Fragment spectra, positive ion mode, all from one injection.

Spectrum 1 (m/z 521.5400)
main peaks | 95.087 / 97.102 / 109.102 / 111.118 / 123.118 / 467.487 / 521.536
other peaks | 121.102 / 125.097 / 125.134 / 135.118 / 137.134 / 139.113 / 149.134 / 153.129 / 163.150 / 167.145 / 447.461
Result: Fragments with one fitting formula: 125.134 C9H17+, 111.118 C8H15+, 97.102 C7H13+. Formula: undetermined. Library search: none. RT 4277 s.

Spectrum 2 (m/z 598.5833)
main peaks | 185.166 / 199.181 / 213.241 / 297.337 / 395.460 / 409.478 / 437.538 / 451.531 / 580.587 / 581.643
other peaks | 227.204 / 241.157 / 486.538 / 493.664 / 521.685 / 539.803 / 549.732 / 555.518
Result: Ion formula probably C37H76NO4+. This scan alone may not settle the call. RT 4303 s.

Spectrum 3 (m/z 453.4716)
main peaks | 95.087 [C7H11+] / 97.102 [C7H13+] / 103.076 [C5H11O2+] / 109.102 [C8H13+] / 111.118 [C8H15+] / 117.092 [C6H13O2+] / 121.102 [C9H13+] / 125.097 [C8H13O+] / 135.118 [C10H15+] / 139.113 [C9H15O+] / 149.134 [C11H17+] / 153.129 [C10H17O+] / 163.150 [C12H19+] / 167.145 [C11H19O+] / 177.166 [C13H21+] / 223.054 / 229.219 [C14H29O2+] / 453.471 [C30H61O2+ precursor]
Result: Tentatively methyl nonacosanoate, CCCCCCCCCCCCCCCCCCCCCCCCCCCCC(=O)OC or a related isomer (C30H60O2, [M+H]+). Class: Fatty Acyls. Estimated probability 0.51. RT 4237 s.
Structure candidates for C30H60O2 [M+H]+, most likely first: methyl nonacosanoate, CCCCCCCCCCCCCCCCCCCCCCCCCCCCC(=O)OC, p=0.37; ethyl octacosanoate, CCCCCCCCCCCCCCCCCCCCCCCCCCCC(=O)OCC, p=0.06; Octyl docosanoate, CCCCCCCCCCCCCCCCCCCCCC(=O)OCCCCCCCC, p=0.04; none of these, p=0.53

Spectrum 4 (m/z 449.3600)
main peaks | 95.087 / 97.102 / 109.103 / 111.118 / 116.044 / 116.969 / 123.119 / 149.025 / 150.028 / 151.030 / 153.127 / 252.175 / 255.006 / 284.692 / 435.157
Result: Fragments with one fitting formula: 123.119 C9H15+, 111.118 C8H15+, 109.103 C8H13+, 97.102 C7H13+, 95.087 C7H11+. Formula: undetermined. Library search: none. RT 4267 s.

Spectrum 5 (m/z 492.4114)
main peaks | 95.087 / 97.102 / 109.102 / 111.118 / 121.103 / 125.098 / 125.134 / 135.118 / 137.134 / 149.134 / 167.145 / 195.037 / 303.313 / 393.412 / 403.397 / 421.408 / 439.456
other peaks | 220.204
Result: Fragments with one fitting formula: 137.134 C10H17+, 125.134 C9H17+, 121.103 C9H13+, 111.118 C8H15+, 97.102 C7H13+, 95.087 C7H11+. Formula: undetermined. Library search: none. RT 4233 s.

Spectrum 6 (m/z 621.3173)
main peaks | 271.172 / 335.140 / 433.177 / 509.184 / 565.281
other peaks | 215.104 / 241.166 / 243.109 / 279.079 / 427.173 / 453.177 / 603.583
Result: Ion formula C33H51O7P2+; adduct and structure open. This scan alone may not settle the call. RT 4256 s.

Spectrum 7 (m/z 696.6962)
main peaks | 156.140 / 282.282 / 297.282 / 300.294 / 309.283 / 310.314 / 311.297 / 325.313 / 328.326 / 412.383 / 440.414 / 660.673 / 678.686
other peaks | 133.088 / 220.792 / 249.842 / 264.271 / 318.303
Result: Neutral losses: H2O to 678.686, 2 H2O to 660.673. Candidate ion formulas, none certain: C44H90NO4+ (96% of fragment height). Top candidate: [M+H]+ of C44H89NO4. Assuming C44H90NO4+: fragment formulas: 678.686 C44H88NO3+, 660.673 C44H86NO2+, 440.414 C27H54NO3+, 412.383 C25H50NO3+, 328.326 C20H42NO2+, 325.313 C21H41O2+, 318.303 C18H40NO3+, 311.297 C20H39O2+, 310.314 C20H40NO+, 309.283 C20H37O2+, 300.294 C18H38NO2+, 297.282 C19H37O2+, 282.282 C18H36NO+, 264.271 C18H34N+, 156.140 C9H18NO+. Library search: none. RT 4258 s.

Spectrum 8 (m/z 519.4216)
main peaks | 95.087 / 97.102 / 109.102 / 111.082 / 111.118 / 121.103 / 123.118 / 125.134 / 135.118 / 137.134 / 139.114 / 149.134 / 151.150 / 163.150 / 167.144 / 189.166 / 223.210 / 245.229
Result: Candidate ion formulas, none certain: C36H55O2+ (100% of fragment height); C31H55N2O4+ (100% of fragment height). Assuming C36H55O2+: assigned ions: 245.229 C18H29+, 223.210 C15H27O+, 189.166 C14H21+, 167.144 C11H19O+, 163.150 C12H19+, 151.150 C11H19+, 149.134 C11H17+, 139.114 C9H15O+, 137.134 C10H17+, 135.118 C10H15+, 125.134 C9H17+, 123.118 C9H15+, 121.103 C9H13+, 111.118 C8H15+, 111.082 C7H11O+, 109.102 C8H13+, 97.102 C7H13+, 95.087 C7H11+. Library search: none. RT 4347 s.

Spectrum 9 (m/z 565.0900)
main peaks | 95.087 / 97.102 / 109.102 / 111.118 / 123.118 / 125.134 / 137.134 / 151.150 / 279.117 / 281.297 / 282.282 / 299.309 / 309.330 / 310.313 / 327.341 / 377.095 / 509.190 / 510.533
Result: Fragments with one fitting formula: 151.150 C11H19+, 125.134 C9H17+, 111.118 C8H15+, 97.102 C7H13+, 95.087 C7H11+. Formula: undetermined. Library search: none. RT 4275 s.

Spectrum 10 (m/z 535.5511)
main peaks | 95.087 [C7H11+] / 97.102 [C7H13+] / 109.102 [C8H13+] / 481.504 [C32H65O2+ (C4H6 lost)] / 535.552 [C36H71O2+ precursor]
other peaks | 111.118 [C8H15+] / 121.103 [C9H13+] / 123.118 [C9H15+] / 125.097 [C8H13O+] / 125.134 [C9H17+] / 135.118 [C10H15+] / 137.134 [C10H17+] / 139.113 [C9H15O+] / 149.134 [C11H17+] / 153.129 [C10H17O+] / 163.150 [C12H19+] / 167.145 [C11H19O+] / 461.477 [C32H61O+ (C4H10O lost)]
Result: Ion formula probably C36H71O2+. This scan alone may not settle the call. Estimated probability 0.79. RT 4307 s.
Structure candidates for C36H70O2 [M+H]+, most likely first: octadecyl octadec-10-enoate, CCCCCCCC=CCCCCCCCCC(=O)OCCCCCCCCCCCCCCCCCC, p=0.04; tetradecyl (Z)-docos-13-enoate, CCCCCCCCC=CCCCCCCCCCCCC(=O)OCCCCCCCCCCCCCC, p=0.03; [(Z)-docos-13-enyl] tetradecanoate, CCCCCCCCC=CCCCCCCCCCCCCOC(=O)CCCCCCCCCCCCC, p=0.03; none of these, p=0.90

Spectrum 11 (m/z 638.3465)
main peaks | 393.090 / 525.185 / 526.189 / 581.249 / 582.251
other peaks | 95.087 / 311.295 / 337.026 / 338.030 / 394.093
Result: Ion formula probably C33H54NO7P2+. This ion alone may not settle the call. Much of the strong signal is not assigned to this ion. RT 4338 s.

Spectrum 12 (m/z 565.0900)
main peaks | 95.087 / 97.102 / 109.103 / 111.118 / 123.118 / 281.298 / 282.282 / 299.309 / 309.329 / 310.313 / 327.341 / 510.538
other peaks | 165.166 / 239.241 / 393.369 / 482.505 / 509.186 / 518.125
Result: Fragments with one fitting formula: 165.166 C12H21+, 111.118 C8H15+, 109.103 C8H13+, 97.102 C7H13+, 95.087 C7H11+. Formula: undetermined. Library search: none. RT 4337 s.

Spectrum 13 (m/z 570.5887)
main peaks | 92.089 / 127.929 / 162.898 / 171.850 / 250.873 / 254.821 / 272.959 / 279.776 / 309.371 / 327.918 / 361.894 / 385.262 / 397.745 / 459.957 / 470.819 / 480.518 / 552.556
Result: Ion formula probably C36H76NO3+. This scan alone may not settle the call. RT 4309 s.

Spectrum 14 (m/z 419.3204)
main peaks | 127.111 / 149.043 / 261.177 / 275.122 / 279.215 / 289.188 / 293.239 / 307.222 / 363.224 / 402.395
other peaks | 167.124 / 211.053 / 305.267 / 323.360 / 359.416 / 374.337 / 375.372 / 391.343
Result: Ion formula C26H43O4+; adduct and structure open. This scan alone may not settle the call. Much of the strong signal is not assigned to this ion. RT 4262 s.

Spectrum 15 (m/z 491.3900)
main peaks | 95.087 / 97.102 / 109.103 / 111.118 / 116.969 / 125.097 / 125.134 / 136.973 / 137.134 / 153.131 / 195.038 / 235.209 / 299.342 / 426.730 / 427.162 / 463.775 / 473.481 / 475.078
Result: Fragments with one fitting formula: 125.134 C9H17+, 111.118 C8H15+, 109.103 C8H13+, 97.102 C7H13+. Formula: undetermined. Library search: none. RT 4272 s.

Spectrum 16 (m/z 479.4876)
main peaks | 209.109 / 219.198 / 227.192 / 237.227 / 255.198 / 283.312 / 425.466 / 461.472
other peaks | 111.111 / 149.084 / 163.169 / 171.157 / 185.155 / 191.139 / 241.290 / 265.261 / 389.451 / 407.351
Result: Ion formula probably C32H63O2+. This scan alone may not settle the call. Much of the strong signal is not assigned to this ion. RT 4302 s.

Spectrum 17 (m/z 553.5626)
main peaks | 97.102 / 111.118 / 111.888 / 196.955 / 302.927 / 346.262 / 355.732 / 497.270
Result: Ion formula probably C36H73O3+. This ion alone may not settle the call. RT 4308 s.

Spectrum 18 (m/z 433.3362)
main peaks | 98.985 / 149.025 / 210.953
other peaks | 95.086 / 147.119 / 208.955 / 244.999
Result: Ion formula probably C27H45O4+. Much of the strong signal is not assigned to this ion. RT 4294 s.

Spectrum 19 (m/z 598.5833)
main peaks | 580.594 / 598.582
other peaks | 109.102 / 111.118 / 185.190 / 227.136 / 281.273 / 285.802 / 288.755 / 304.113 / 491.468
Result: Ion formula probably C37H76NO4+. This scan alone may not settle the call. RT 4302 s.

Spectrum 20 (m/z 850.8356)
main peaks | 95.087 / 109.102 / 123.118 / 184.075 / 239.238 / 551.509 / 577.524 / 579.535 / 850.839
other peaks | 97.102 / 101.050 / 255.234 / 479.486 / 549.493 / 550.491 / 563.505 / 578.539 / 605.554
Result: Fragments with one fitting formula: 97.102 C7H13+. Formula: undetermined. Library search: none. RT 4263 s.

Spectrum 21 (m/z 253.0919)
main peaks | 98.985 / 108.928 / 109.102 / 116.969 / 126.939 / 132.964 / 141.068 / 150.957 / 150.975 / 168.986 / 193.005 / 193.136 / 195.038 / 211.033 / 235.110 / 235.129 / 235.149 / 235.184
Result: Formula: undetermined. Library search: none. RT 4227 s.

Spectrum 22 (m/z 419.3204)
main peaks | 95.088 [C7H11+] / 97.015 / 109.102 [C8H13+] / 149.025 [C8H5O3+] / 306.739 / 360.026 / 383.771 / 385.421
Result: Likely formula C26H42O4 ([M+H]+, ion C26H43O4+). Class: Benzene and substituted derivatives. Estimated probability 0.84. RT 4261 s.
Structure candidates for C26H42O4 [M+H]+, most likely first: Diisononyl phthalate, CC(C)CCCCCCOC(=O)c1ccccc1C(=O)OCCCCCCC(C)C, p=0.30; 2-(16-methylheptadecoxycarbonyl)benzoic acid, CC(C)CCCCCCCCCCCCCCCOC(=O)c1ccccc1C(=O)O, p=0.05; Octyl decyl phthalate, CCCCCCCCCCOC(=O)c1ccccc1C(=O)OCCCCCCCC, p=0.03; none of these, p=0.62

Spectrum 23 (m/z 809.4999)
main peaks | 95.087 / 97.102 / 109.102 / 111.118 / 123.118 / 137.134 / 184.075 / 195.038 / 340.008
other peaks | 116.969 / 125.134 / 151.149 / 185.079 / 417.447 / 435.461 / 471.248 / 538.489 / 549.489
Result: Fragments with one fitting formula: 125.134 C9H17+, 111.118 C8H15+, 97.102 C7H13+, 95.087 C7H11+. Formula: undetermined. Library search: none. RT 4296 s.

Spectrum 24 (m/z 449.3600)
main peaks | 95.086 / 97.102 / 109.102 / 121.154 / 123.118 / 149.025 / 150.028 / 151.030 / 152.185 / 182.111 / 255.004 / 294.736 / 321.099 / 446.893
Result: Fragments with one fitting formula: 123.118 C9H15+, 97.102 C7H13+. Formula: undetermined. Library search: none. RT 4332 s.

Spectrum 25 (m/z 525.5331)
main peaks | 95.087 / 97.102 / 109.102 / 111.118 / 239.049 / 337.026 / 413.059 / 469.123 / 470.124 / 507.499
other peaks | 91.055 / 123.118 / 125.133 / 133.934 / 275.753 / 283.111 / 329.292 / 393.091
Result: Ion formula probably C34H69O3+. This scan alone may not settle the call. RT 4235 s.

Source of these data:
Organism or sample type: Mus musculus
Acquired on: LTQ Orbitrap Velos
Preparation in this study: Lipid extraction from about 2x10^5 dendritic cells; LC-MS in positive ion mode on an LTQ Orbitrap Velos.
Sample: method: lipidomics, positive mode, LTQ Orbitrap Velos; time: 8 h; material: dendritic cells; treatment: mock inoculum
Data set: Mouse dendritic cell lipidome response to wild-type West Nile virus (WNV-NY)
Tags: omics, proteomics, West Nile virus
Accession: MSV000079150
